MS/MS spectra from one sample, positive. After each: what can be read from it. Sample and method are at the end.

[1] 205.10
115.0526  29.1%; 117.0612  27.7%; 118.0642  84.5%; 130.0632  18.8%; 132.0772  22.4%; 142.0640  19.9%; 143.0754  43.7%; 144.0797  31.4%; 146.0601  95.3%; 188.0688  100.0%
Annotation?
Formula: undetermined. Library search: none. RT = 251 s

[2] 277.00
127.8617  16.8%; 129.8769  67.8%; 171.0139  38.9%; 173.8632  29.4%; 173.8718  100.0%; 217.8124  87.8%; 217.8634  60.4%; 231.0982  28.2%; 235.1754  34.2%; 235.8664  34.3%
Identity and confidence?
Reads as inorganic or metal-containing ion. RT = 251 s

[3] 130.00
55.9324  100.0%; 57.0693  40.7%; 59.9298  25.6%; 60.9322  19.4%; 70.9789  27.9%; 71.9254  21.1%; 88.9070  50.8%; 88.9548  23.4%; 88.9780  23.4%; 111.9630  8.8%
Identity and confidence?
Reads as inorganic or metal-containing ion. RT = 251 s

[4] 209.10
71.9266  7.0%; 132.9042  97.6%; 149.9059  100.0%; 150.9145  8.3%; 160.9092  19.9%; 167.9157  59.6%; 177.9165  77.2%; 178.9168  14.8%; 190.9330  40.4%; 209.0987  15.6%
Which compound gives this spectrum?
Reads as inorganic or metal-containing ion. The spectrum may be mixed. RT = 252 s

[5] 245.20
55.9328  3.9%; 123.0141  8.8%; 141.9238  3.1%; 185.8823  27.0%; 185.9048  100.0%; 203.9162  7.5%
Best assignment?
Reads as inorganic or metal-containing ion. This scan alone may not settle the call. RT = 252 s

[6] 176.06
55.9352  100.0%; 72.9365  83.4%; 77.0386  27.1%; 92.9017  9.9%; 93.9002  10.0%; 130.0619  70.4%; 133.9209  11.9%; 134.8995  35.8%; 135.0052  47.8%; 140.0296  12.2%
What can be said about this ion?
Reads as inorganic or metal-containing ion. This scan alone may not settle the call. RT = 252 s

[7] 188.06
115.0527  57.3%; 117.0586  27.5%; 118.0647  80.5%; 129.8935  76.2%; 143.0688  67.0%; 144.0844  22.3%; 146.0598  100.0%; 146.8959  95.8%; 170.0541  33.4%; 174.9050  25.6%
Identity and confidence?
Reads as inorganic or metal-containing ion. This scan alone may not settle the call. RT = 252 s

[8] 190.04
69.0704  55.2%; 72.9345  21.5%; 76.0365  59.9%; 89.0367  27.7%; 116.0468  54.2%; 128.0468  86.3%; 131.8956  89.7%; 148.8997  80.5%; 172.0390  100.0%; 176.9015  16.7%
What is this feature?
Reads as inorganic or metal-containing ion. This scan alone may not settle the call. RT = 252 s

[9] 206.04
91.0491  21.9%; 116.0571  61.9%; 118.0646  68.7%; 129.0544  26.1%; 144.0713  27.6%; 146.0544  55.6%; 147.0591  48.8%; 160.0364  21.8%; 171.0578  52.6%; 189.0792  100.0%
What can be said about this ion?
Reads as siloxane background ion. This scan alone may not settle the call. RT = 252 s

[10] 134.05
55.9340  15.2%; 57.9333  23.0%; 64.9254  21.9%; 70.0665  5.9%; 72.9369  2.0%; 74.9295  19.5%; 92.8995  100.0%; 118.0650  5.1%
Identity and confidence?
Reads as inorganic or metal-containing ion. RT = 253 s

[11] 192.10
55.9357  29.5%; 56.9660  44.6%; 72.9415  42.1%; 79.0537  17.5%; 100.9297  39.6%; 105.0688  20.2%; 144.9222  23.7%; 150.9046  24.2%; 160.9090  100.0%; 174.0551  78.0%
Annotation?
Reads as inorganic or metal-containing ion. This scan alone may not settle the call. RT = 253 s

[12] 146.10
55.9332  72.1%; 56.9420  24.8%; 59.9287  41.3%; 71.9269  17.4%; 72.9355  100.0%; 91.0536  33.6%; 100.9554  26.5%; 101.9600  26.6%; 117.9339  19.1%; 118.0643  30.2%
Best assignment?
Reads as inorganic or metal-containing ion. RT = 253 s

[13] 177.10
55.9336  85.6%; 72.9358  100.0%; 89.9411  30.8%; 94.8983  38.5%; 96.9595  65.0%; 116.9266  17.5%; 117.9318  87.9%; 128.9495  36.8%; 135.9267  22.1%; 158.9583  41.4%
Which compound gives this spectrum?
Reads as inorganic or metal-containing ion. RT = 253 s

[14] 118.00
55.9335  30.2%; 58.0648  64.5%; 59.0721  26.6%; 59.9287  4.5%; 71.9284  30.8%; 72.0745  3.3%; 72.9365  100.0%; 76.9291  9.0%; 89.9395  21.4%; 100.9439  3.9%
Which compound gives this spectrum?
Reads as inorganic or metal-containing ion. RT = 253 s

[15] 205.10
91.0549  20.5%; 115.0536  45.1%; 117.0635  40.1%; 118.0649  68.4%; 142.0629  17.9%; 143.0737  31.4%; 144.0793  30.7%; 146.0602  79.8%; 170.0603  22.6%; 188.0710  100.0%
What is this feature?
Reads as inorganic or metal-containing ion. This scan alone may not settle the call. RT = 253 s

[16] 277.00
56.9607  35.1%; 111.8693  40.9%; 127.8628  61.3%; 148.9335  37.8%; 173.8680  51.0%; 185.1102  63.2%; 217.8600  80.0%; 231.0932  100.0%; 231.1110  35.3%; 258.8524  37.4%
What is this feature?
Reads as inorganic or metal-containing ion. This scan alone may not settle the call. RT = 254 s

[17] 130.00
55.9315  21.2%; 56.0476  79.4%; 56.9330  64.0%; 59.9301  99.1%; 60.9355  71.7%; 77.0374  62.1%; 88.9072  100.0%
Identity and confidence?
Reads as inorganic or metal-containing ion. This scan alone may not settle the call. RT = 254 s

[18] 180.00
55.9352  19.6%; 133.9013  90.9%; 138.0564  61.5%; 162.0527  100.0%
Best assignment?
Reads as inorganic or metal-containing ion. This scan alone may not settle the call. RT = 254 s

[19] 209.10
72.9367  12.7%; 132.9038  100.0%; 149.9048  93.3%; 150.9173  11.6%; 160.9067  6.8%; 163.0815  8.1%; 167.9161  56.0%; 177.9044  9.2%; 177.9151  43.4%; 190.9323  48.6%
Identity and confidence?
Reads as inorganic or metal-containing ion. RT = 254 s

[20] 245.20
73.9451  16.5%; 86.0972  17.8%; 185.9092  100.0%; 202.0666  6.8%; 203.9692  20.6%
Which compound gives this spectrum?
Reads as inorganic or metal-containing ion. This scan alone may not settle the call. RT = 254 s

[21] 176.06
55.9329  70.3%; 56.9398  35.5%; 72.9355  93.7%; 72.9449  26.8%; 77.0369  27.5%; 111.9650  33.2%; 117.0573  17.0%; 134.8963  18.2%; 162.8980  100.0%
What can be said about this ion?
Reads as inorganic or metal-containing ion. This scan alone may not settle the call. RT = 255 s

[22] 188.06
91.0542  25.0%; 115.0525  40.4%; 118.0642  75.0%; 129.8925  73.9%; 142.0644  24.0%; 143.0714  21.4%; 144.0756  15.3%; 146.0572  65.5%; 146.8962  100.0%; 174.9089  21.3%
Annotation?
Reads as inorganic or metal-containing ion. This scan alone may not settle the call. RT = 255 s

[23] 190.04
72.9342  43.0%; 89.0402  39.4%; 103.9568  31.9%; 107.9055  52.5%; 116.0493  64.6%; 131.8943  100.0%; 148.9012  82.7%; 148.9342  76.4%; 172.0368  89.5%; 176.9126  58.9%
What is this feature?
Reads as inorganic or metal-containing ion. This scan alone may not settle the call. RT = 255 s

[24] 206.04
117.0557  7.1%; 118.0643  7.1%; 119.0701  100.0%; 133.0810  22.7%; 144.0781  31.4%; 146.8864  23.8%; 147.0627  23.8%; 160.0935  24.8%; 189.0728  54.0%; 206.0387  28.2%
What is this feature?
Reads as siloxane background ion. This scan alone may not settle the call. RT = 255 s

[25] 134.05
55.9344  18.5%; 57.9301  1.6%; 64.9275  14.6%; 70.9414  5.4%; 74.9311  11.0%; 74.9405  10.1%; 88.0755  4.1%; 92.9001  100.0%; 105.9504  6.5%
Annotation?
Reads as inorganic or metal-containing ion. RT = 255 s

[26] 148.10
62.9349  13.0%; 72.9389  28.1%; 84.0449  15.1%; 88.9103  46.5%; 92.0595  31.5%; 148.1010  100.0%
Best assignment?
Reads as inorganic or metal-containing ion. This scan alone may not settle the call. RT = 255 s

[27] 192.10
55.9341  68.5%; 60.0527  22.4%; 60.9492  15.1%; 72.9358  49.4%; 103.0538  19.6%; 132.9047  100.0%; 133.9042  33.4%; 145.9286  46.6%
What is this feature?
Reads as inorganic or metal-containing ion. RT = 255 s

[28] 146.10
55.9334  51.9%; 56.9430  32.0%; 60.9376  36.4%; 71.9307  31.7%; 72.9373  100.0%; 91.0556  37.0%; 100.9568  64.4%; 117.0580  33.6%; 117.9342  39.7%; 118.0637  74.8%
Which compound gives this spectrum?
Reads as inorganic or metal-containing ion. This scan alone may not settle the call. RT = 255 s

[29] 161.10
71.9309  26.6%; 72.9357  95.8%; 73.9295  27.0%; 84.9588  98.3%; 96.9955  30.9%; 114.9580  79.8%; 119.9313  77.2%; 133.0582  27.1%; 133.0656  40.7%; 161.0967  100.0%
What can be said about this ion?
Reads as inorganic or metal-containing ion. This scan alone may not settle the call. RT = 256 s

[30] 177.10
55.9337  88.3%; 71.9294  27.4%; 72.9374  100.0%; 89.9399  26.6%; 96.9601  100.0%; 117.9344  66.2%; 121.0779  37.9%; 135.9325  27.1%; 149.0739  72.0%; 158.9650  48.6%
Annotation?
Reads as inorganic or metal-containing ion. RT = 256 s

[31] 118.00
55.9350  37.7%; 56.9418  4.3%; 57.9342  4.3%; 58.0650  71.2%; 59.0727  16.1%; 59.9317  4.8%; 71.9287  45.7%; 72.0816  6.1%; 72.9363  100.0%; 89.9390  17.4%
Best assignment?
Reads as inorganic or metal-containing ion. RT = 256 s

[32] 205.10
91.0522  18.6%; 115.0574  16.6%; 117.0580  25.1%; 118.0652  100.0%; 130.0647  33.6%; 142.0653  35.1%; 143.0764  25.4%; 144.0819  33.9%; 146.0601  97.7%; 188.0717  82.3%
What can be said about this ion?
Reads as inorganic or metal-containing ion. This scan alone may not settle the call. RT = 256 s

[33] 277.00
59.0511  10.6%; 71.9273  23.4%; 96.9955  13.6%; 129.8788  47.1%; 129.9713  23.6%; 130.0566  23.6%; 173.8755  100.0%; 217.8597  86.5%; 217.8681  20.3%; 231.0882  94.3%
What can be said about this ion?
Reads as inorganic or metal-containing ion. This scan alone may not settle the call. The spectrum may be mixed. RT = 256 s

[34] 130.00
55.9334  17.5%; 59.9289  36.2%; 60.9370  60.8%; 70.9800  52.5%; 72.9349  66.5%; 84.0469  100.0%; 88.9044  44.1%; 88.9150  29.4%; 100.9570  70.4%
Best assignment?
Reads as inorganic or metal-containing ion. RT = 256 s

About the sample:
Species: Mus musculus
Instrument: ABI Sciex 5600 TripleTOF
Material: serum
Treatment: PCB126
Genotype: wild type
Sample: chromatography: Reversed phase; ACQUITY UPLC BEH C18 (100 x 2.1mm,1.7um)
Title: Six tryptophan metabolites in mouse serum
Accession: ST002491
